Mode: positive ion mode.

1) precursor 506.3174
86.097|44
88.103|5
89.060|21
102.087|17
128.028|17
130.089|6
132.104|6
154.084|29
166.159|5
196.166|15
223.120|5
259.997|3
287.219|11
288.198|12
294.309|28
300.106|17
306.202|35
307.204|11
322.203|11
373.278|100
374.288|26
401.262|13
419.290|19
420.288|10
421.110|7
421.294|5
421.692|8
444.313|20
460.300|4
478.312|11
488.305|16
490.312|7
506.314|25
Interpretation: Mass differences fit H2O to 488.305. Small ions: 89.060 C4H9O2+, 86.097 C5H12N+. Commonly read as 89.060 (polyethylene glycol unit), 86.097 (leucine or isoleucine immonium), though other structures fit. tR 2.1 min.

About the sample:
Source: Antarctic bacteria
Mass spectrometer: Agilent QTOF
Sample: treatment: sodium nitroprusside (SNP); medium: ISP4
Title: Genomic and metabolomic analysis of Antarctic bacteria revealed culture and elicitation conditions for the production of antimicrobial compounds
